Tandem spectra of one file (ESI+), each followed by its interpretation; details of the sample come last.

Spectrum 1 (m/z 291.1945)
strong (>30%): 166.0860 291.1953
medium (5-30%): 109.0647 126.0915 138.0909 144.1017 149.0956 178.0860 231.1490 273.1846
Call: Ion formula C18H27O3+; adduct and structure open. This scan alone may not settle the call. Retention time: 708 s.

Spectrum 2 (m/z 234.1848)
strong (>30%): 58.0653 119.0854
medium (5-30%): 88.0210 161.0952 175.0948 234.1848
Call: C15H24NO+; most likely C15H23NO as [M+H]+. No structure assigned. Estimated probability 0.89. Retention time: 709 s.
Peak formulas, by exact mass: 234.1848 C15H24NO+ (precursor); 161.0952 C11H13O+; 119.0854 C9H11+; 58.0653 C3H8N+

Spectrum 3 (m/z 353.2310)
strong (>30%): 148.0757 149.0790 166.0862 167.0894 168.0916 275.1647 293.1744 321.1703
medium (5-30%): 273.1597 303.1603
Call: No confident match or formula. Retention time: 710 s.

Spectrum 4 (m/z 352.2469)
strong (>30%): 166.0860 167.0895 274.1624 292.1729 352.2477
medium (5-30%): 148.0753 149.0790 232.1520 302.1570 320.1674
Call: Unassigned. Retention time: 711 s.

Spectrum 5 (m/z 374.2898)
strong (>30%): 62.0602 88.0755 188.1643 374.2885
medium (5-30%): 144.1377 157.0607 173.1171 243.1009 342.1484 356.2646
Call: Tentative formulas, best first: C20H40NO5+ (score 0.64, explains 66%). Under C20H40NO5+: main product ions: 188.1643 C10H22NO2+, 173.1171 C9H17O3+, 144.1377 C8H18NO+, 88.0755 C4H10NO+, 62.0602 C2H8NO+. Retention time: 713 s.

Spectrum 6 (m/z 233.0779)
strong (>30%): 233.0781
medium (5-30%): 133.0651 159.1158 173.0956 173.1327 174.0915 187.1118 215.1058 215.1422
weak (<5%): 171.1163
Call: Best ion formula, uncertain: C11H14NaO4+. This scan alone may not settle the call. Retention time: 718 s.

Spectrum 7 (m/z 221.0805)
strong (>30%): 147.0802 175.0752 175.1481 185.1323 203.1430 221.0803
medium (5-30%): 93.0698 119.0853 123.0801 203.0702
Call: Ion formula C12H13O4+; adduct and structure open. Estimated probability 1.00. Retention time: 719 s.
Peak formulas, by exact mass: 221.0803 C12H13O4+ (precursor); 203.0702 C12H11O3+; 175.0752 C11H11O2+; 147.0802 C10H11O+; 123.0801 C8H11O+; 119.0853 C9H11+; 93.0698 C7H9+

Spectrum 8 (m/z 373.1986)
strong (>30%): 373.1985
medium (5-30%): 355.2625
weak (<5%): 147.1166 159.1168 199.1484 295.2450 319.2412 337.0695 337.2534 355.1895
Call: Small ions: 159.1168 C12H15+, 147.1166 C11H15+. Retention time: 720 s.

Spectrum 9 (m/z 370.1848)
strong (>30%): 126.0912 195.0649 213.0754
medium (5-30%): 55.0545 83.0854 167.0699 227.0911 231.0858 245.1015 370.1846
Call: Tentative formulas, best first: C18H28NO7+ (score 0.82, explains 92%). Under C18H28NO7+: fragment formulas: 245.1015 C11H17O6+, 231.0858 C10H15O6+, 227.0911 C11H15O5+, 213.0754 C10H13O5+, 195.0649 C10H11O4+, 167.0699 C9H11O3+, 83.0854 C6H11+, 55.0545 C4H7+. Retention time: 720 s.

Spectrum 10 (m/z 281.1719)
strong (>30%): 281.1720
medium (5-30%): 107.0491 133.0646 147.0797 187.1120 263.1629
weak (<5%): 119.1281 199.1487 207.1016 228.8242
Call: Best ion formula, uncertain: C14H26NaO4+. This ion alone may not settle the call. Retention time: 722 s.

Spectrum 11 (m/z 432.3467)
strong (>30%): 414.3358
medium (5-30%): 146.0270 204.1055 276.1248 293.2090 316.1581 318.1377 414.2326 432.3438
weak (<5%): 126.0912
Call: [M+H]+ of C27H45NO3; a weak lead is Peimine, CC1CCC2N(C1)CC1C3CC4C(CC(O)C5CC(O)CCC54C)C3CCC1C2(C)O or something close to it. Estimated probability 0.70. Retention time: 727 s.
Possible structures for C27H45NO3 [M+H]+ (probability): Peimine, CC1CCC2N(C1)CC1C3CC4C(CC(O)C5CC(O)CCC54C)C3CCC1C2(C)O 36%; something else 64%
Peak formulas, by exact mass: 432.3438 C27H46NO3+ (precursor); 414.3358 C27H44NO2+; 126.0912 C7H12NO+

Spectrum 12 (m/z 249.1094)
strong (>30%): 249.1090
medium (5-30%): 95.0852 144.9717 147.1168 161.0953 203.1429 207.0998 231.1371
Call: Best ion formula, uncertain: C12H18NaO4+. Estimated probability 0.51. Retention time: 735 s.
Peak formulas, by exact mass: 249.1090 C12H18NaO4+ (precursor); 207.0998 C10H16NaO3+; 161.0953 C11H13O+; 147.1168 C11H15+; 95.0852 C7H11+

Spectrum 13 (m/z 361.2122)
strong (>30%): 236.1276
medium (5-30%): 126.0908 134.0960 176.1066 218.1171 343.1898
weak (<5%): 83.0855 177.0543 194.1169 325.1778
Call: Small ions: 134.0960 C9H12N+, 126.0908 C7H12NO+. Tentative formulas, best first: C20H29N2O4+ (score 0.14, explains 70%). Retention time: 745 s.

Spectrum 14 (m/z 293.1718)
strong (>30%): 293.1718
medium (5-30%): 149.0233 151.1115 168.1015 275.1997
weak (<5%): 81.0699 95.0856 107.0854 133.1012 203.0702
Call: Best ion formula, uncertain: C15H26NaO4+. This scan alone may not settle the call. Retention time: 746 s.

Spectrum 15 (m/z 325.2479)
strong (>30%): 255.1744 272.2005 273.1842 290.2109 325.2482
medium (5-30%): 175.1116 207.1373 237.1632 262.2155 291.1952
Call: Best ion formula, uncertain: C18H33N2O3+. This spectrum alone may not be enough to confirm it. Estimated probability 0.68. Retention time: 749 s.
Peak formulas, by exact mass: 325.2482 C18H33N2O3+ (precursor); 290.2109 C18H28NO2+; 272.2005 C18H26NO+; 262.2155 C17H28NO+; 207.1373 C13H19O2+; 175.1116 C12H15O+

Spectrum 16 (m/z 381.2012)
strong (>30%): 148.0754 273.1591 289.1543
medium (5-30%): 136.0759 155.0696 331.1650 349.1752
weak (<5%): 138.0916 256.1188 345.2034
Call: Tentative formulas, best first: C19H29N2O6+ (score 0.60, explains 76%). Top candidate: [M+H]+ of C19H28N2O6. Under C19H29N2O6+: assigned ions: 349.1752 C18H25N2O5+, 331.1650 C18H23N2O4+, 289.1543 C16H21N2O3+, 273.1591 C16H21N2O2+, 155.0696 C8H11O3+, 148.0754 C9H10NO+, 138.0916 C8H12NO+, 136.0759 C8H10NO+. Retention time: 750 s.

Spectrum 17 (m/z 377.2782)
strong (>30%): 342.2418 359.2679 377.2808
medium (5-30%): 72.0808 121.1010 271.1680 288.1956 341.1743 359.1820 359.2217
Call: Best ion formula, uncertain: C22H37N2O3+. Estimated probability 0.63. Retention time: 753 s.
Peak formulas, by exact mass: 377.2808 C22H37N2O3+ (precursor); 359.2679 C22H35N2O2+; 342.2418 C22H32NO2+; 288.1956 C18H26NO2+; 121.1010 C9H13+; 72.0808 C4H10N+

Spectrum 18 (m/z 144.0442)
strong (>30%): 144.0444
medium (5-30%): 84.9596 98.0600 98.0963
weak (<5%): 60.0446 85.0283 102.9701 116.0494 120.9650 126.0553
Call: Ion formula C9H6NO+; adduct and structure open. Retention time: 753 s.

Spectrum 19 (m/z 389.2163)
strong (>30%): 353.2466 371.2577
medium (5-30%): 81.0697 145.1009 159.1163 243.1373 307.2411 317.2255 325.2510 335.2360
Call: Small ions: 159.1163 C12H15+, 145.1009 C11H13+, 81.0697 C6H9+. Retention time: 759 s.

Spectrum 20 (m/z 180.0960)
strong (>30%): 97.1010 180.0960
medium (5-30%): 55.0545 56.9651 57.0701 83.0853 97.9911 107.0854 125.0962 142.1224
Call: Small ions: 107.0854 C8H11+. Retention time: 765 s.

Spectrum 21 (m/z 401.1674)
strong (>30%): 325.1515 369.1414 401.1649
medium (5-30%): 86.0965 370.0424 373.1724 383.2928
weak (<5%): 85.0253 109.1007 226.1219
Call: Losses from the precursor: CO to 373.1724, CH4O to 369.1414. Small ions: 86.0965 C5H12N+. Tentative formulas, best first: C19H26N2NaO6+ (score 0.31, explains 74%). Retention time: 767 s.

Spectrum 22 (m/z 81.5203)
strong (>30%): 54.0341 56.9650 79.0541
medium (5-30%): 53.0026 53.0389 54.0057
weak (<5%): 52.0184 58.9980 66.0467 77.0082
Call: No annotation. Retention time: 768 s.

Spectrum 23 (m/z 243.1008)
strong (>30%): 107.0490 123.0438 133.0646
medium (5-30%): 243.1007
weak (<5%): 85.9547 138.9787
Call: [M+H]+ of C15H14O3, probably Equol, Oc1ccc(C2COc3cc(O)ccc3C2)cc1. Estimated probability 0.90. Retention time: 778 s.
Possible structures for C15H14O3 [M+H]+ (probability): Equol, Oc1ccc(C2COc3cc(O)ccc3C2)cc1 90%; something else 10%
Peak formulas, by exact mass: 243.1007 C15H15O3+ (precursor); 133.0646 C9H9O+; 123.0438 C7H7O2+; 107.0490 C7H7O+ hydroxybenzyl

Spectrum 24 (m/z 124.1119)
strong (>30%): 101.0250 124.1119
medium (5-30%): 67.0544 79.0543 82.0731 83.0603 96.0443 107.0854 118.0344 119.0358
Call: Ion formula C8H14N+; adduct and structure open. Retention time: 784 s.

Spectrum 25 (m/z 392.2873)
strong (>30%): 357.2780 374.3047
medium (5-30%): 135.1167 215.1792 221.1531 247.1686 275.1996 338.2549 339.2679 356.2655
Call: Losses from the precursor: 2 H2O to 356.2655. Small ions: 135.1167 C10H15+. Retention time: 785 s.

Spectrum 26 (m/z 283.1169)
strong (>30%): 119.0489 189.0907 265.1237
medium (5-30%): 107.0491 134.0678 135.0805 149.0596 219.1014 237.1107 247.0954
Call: C14H19O6+; most likely C14H18O6 as [M+H]+. No structure assigned. Estimated probability 0.82. Retention time: 786 s.
Peak formulas, by exact mass: 247.0954 C14H15O4+; 219.1014 C13H15O3+; 189.0907 C12H13O2+; 149.0596 C9H9O2+; 135.0805 C9H11O+; 119.0489 C8H7O+; 107.0491 C7H7O+

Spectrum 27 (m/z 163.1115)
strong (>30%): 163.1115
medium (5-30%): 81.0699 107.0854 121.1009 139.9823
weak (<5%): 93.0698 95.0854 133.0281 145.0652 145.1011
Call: Ion formula C11H15O+; adduct and structure open. This ion alone may not settle the call. Estimated probability 0.98. Retention time: 787 s.
Peak formulas, by exact mass: 163.1115 C11H15O+ (precursor); 145.1011 C11H13+; 121.1009 C9H13+; 107.0854 C8H11+; 95.0854 C7H11+; 93.0698 C7H9+; 81.0699 C6H9+

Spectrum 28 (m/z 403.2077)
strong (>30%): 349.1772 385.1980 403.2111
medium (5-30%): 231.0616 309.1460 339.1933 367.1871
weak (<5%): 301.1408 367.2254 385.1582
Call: Losses from the precursor: H2O to 385.1980, 2 H2O to 367.1871, 3 H2O to 349.1772. Tentative formulas, best first: C18H36KO7+ (score 0.31, explains 67%); C21H32NaO6+ (score 0.14, explains 67%). Retention time: 787 s.

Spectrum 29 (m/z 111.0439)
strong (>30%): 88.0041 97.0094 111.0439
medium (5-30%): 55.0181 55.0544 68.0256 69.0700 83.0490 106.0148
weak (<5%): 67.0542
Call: Ion formula C6H7O2+; adduct and structure open. Some main peaks are unassigned, so the spectrum may be mixed. Retention time: 791 s.

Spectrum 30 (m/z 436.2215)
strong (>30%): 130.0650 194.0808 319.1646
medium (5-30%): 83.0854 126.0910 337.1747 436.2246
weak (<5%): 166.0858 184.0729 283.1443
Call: Small ions: 130.0650 C9H8N+, 126.0910 C7H12NO+, 83.0854 C6H11+. Possible markers: 130.0650 (indole methylene). Tentative formulas, best first: C25H30N3O4+ (score 0.23, explains 83%). Retention time: 792 s.

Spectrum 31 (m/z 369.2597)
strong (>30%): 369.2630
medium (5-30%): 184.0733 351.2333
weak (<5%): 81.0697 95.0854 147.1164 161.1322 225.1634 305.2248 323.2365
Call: Small ions: 161.1322 C12H17+, 147.1164 C11H15+, 95.0854 C7H11+, 81.0697 C6H9+. Retention time: 793 s.

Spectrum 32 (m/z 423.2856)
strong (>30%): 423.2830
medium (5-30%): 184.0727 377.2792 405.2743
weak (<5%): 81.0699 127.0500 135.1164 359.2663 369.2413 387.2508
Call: Losses from the precursor: H2O to 405.2743. Tentative formulas, best first: C23H39N2O5+ (score 0.68, explains 64%). Top candidate: [M+H]+ of C23H38N2O5. Under C23H39N2O5+: fragment formulas: 405.2743 C23H37N2O4+, 377.2792 C22H37N2O3+, 135.1164 C10H15+, 127.0500 C5H7N2O2+, 81.0699 C6H9+. Retention time: 795 s.

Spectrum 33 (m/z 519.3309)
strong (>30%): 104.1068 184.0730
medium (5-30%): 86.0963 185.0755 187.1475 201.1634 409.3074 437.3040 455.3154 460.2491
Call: Small ions: 104.1068 C5H14NO+, 86.0963 C5H12N+. Possible markers: 104.1068 (choline). Retention time: 796 s.

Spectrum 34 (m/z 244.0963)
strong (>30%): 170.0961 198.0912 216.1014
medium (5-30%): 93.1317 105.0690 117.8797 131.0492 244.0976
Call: Tentatively 2-(2-formylpyrrol-1-yl)-3-phenylpropanoic acid, O=Cc1cccn1C(Cc1ccccc1)C(=O)O (C14H13NO3, [M+H]+). Estimated probability 0.68. Retention time: 799 s.
Possible structures for C14H13NO3 [M+H]+ (probability): 2-(2-formylpyrrol-1-yl)-3-phenylpropanoic acid, O=Cc1cccn1C(Cc1ccccc1)C(=O)O 68%; O=C(O)C1=CCC2C(Cc3ccccc3)C(=O)N12 4%; something else 28%
Peak formulas, by exact mass: 244.0976 C14H14NO3+ (precursor); 216.1014 C13H14NO2+; 198.0912 C13H12NO+; 170.0961 C12H12N+; 131.0492 C9H7O+; 105.0690 C8H9+

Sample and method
Sample origin: Homo sapiens
Preparation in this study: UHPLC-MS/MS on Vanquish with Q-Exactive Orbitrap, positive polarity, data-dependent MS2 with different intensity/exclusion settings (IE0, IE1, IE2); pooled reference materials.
Extract: lyophilized
Treatment: vegan diet
Method: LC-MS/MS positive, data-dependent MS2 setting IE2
Material: stool
Data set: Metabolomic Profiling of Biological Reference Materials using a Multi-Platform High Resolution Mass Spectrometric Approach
